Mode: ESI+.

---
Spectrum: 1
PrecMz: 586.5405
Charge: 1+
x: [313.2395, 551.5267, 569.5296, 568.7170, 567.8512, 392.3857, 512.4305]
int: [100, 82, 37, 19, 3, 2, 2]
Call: The ion is C35H72NO5+. This scan alone may not settle the call. tR 3659 s.

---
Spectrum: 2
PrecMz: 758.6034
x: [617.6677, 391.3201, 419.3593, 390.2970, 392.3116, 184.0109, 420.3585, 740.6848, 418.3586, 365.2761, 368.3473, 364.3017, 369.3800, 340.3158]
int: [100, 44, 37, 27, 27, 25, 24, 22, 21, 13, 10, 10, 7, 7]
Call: Tentative composition C43H85NO7P+. This scan alone may not settle the call. tR 3660 s.

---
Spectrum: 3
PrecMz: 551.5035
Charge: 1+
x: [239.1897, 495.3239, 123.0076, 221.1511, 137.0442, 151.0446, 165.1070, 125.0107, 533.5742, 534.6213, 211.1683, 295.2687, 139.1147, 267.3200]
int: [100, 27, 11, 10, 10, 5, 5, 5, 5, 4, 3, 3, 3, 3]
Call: Tentative composition C35H67O4+. This scan alone may not settle the call. tR 3663 s.

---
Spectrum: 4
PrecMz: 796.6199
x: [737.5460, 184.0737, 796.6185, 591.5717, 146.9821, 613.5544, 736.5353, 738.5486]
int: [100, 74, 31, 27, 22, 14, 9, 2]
label: ["C41H79NaO7P+ loss of C3H9N", null, "precursor", null, "C2H5NaO4P+", null, null, null]
Call: Tentative composition C44H88NNaO7P+. Class: Glycerophospholipids. (p = 0.80). tR 3667 s.

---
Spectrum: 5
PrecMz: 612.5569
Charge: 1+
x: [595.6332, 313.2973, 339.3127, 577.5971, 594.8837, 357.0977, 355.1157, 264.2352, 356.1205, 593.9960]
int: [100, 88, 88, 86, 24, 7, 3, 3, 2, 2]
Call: Tentative composition C37H74NO5+. Much of the strong signal is not assigned to this ion. tR 3671 s.

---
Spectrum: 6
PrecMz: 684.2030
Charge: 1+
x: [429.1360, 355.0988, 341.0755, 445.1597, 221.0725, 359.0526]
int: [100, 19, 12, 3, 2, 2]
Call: Likely siloxane background ion. This scan alone may not settle the call. (p = 0.93). tR 3674 s.

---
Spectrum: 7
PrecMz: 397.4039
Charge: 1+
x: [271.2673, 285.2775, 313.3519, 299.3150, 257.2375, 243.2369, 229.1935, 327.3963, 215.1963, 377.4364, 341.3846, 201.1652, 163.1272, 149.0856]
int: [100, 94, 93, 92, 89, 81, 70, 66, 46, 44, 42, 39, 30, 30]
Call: Tentative composition C26H53O2+. This scan alone may not settle the call. Much of the strong signal is not assigned to this ion. tR 3675 s.

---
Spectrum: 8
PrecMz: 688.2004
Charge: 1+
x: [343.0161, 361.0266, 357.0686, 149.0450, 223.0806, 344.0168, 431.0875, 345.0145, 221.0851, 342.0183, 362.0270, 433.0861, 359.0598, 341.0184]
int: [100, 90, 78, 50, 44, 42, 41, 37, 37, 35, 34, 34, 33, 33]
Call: Unknown. tR 3677 s.

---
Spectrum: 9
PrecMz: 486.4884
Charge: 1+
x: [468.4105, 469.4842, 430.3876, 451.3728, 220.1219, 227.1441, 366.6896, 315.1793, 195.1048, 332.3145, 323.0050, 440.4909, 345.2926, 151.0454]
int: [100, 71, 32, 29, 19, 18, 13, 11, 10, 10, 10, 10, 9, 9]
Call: Tentative composition C30H64NO3+. This scan alone may not settle the call. tR 3678 s.

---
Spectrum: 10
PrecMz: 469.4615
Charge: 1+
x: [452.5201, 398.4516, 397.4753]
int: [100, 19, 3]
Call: Tentative composition C30H61O3+. This scan alone may not settle the call. Much of the strong signal is not assigned to this ion. tR 3679 s.

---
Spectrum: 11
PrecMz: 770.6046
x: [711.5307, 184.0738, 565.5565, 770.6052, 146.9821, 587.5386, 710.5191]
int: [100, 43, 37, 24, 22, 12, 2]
label: ["C39H77NaO7P+ loss of C3H9N", null, "C37H73O3+", "precursor", "C2H5NaO4P+", null, null]
Call: Tentative composition C42H86NNaO7P+. Class: Glycerophospholipids. (p = 0.81). tR 3683 s.

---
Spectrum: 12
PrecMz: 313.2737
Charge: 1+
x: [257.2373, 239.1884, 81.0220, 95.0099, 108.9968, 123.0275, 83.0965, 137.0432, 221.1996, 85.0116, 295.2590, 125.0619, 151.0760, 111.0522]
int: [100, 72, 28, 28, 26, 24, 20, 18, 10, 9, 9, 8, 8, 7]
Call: The ion is C19H37O3+. This scan alone may not settle the call. Much of the strong signal is not assigned to this ion. tR 3685 s.

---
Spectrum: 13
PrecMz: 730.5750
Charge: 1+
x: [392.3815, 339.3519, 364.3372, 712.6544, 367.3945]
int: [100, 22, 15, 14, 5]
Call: The ion is C41H81NO7P+. This scan alone may not settle the call. Much of the strong signal is not assigned to this ion. tR 3687 s.

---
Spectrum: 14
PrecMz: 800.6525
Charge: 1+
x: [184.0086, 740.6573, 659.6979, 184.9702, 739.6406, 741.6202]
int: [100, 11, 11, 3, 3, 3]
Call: Tentative composition C46H91NO7P+. This scan alone may not settle the call. tR 3688 s.

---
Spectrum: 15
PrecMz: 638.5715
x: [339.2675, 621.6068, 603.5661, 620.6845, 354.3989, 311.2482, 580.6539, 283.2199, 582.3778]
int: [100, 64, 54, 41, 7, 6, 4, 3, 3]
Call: Tentative composition C39H76NO5+. This scan alone may not settle the call. Much of the strong signal is not assigned to this ion. tR 3691 s.

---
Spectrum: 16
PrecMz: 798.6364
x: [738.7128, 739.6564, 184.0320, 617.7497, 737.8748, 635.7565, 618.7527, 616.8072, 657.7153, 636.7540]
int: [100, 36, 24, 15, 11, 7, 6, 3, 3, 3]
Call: Tentative composition C46H89NO7P+. This scan alone may not settle the call. Much of the strong signal is not assigned to this ion. tR 3695 s.

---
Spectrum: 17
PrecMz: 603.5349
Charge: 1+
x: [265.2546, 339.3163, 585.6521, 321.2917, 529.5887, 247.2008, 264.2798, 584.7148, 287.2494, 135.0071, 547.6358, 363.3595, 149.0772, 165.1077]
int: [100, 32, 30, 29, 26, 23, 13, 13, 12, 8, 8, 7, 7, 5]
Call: Tentative composition C39H71O4+. tR 3699 s.

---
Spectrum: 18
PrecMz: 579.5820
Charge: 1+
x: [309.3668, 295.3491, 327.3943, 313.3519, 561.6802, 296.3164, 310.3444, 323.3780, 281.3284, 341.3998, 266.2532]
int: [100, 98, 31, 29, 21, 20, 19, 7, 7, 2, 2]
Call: The ion is C37H75N2O2+. This scan alone may not settle the call. Much of the strong signal is not assigned to this ion. tR 3699 s.

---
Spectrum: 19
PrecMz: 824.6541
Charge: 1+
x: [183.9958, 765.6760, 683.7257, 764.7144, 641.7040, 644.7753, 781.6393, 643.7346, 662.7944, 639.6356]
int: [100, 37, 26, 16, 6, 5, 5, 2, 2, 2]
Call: Tentative composition C48H91NO7P+. This scan alone may not settle the call. (p = 0.70). tR 3702 s.

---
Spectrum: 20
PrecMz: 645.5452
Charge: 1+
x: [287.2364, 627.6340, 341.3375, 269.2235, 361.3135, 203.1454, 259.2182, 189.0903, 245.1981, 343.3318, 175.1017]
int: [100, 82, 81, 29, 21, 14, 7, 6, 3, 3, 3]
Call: Tentative composition C41H73O5+. This scan alone may not settle the call. Much of the strong signal is not assigned to this ion. tR 3707 s.

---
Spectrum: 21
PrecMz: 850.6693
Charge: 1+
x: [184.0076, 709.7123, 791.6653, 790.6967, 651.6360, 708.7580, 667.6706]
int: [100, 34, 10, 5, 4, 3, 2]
label: [null, "C49H91NO+•", null, null, null, null, null]
Call: Likely formula C50H92NO7P ([M+H]+, ion C50H93NO7P+). This scan alone may not settle the call. (p = 0.70). tR 3711 s.

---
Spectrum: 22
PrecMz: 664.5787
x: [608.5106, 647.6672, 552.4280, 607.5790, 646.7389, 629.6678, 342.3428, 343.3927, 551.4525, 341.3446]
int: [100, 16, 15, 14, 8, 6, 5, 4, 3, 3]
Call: Tentative composition C41H76NO5+. What was isolated is the M+2 isotope of that ion. tR 3713 s.

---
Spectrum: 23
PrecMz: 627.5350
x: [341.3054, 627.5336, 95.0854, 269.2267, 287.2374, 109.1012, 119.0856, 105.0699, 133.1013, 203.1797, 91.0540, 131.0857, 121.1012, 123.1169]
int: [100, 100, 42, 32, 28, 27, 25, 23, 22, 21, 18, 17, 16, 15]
label: ["C21H41O3+", "precursor", "C7H11+", "C20H29+", "C20H31O+", "C8H13+", "C9H11+", "C8H9+", "C10H13+", "C15H23+", "C7H7+", "C10H11+", "C9H13+", "C9H15+"]
Call: Likely formula C41H72O5 ([M+H-H2O]+, ion C41H71O4+). Class: Glycerolipids. (p = 0.83). tR 3713 s.

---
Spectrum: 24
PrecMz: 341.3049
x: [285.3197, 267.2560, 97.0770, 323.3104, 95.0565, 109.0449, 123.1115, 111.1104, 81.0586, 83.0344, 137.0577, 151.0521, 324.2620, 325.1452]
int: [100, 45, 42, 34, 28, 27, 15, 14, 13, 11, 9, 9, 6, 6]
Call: Tentative composition C21H41O3+. This scan alone may not settle the call. tR 3715 s.

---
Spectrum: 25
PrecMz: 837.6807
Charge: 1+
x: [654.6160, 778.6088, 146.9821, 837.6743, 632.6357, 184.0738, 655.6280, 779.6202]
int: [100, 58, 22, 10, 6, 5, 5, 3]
label: ["C42H81NNaO2+ loss of C5H14NO4P", "C44H86NNaO6P+ loss of C3H9N", "C2H5NaO4P+", "precursor", "C42H82NO2+", null, null, null]
Call: Probably SM 42:1;O2, C47H95N2O6P, as [M+Na]+. (p = 0.82). tR 3717 s.

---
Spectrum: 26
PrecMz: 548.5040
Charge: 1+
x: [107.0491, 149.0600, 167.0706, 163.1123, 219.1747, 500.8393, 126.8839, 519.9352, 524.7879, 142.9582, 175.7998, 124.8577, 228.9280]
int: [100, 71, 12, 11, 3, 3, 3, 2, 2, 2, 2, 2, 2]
label: ["C7H7O+", "C9H9O2+", "C9H11O3+", "C11H15O+", null, null, null, null, null, null, null, null, null]
Call: [M+NH4]+ of C35H62O3; probably Irganox 1076, CCCCCCCCCCCCCCCCCCOC(=O)CCc1cc(C(C)(C)C)c(O)c(C(C)(C)C)c1 or a near isomer. Class: Fatty Acyls. (p = 0.81). tR 3730 s.
Chance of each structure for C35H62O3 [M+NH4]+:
Irganox 1076, CCCCCCCCCCCCCCCCCCOC(=O)CCc1cc(C(C)(C)C)c(O)c(C(C)(C)C)c1 (81%)
other (19%)

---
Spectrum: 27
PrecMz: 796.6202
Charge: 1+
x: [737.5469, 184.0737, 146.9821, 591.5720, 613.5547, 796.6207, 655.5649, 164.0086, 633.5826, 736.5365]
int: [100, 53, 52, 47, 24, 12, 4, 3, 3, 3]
label: ["C41H79NaO7P+ loss of C3H9N", null, "C2H5NaO4P+", null, null, "precursor", null, null, null, null]
Call: Tentative composition C44H88NNaO7P+. Class: Glycerophospholipids. (p = 0.80). tR 3733 s.

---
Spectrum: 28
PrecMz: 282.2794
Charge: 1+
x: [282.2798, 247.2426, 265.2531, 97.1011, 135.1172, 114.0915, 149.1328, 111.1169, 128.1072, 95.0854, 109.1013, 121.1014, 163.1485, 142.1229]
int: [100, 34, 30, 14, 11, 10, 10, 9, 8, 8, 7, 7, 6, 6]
label: ["precursor", "C18H31+ loss of H2O + NH3", "C18H33O+ loss of NH3", "C7H13+ loss of C11H23NO", "C10H15+ loss of C8H21NO", "C6H12NO+ loss of C12H24", "C11H17+ loss of C7H19NO", "C8H15+ loss of C10H21NO", "C7H14NO+ loss of C11H22", "C7H11+ loss of C11H25NO", "C8H13+ loss of C10H23NO", "C9H13+ loss of C9H23NO", null, "C8H16NO+ loss of C10H20"]
Call: A weak lead: FA 18:1 amide, C18H35NO, [M+H]+. (p = 0.61). tR 3735 s.

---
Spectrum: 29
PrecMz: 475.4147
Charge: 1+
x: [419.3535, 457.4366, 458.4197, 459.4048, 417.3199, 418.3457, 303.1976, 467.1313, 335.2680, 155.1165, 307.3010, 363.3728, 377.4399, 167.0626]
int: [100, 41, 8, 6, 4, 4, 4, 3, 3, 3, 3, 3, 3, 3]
label: ["C27H47O3+ loss of C4H8", null, null, null, null, null, null, null, null, null, null, null, null, null]
Call: Tentative composition C31H55O3+. Class: Prenol lipids. (p = 0.76). tR 3737 s.

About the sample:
Sample origin: Homo sapiens
Acquired on: LTQ Orbitrap Velos
Preparation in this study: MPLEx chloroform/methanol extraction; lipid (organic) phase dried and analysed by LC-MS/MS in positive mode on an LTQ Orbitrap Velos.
Time: 12 hours
Treatment: mock infection
Material: Calu-3 2B4 cells
Method: lipidomics, positive mode
Dataset: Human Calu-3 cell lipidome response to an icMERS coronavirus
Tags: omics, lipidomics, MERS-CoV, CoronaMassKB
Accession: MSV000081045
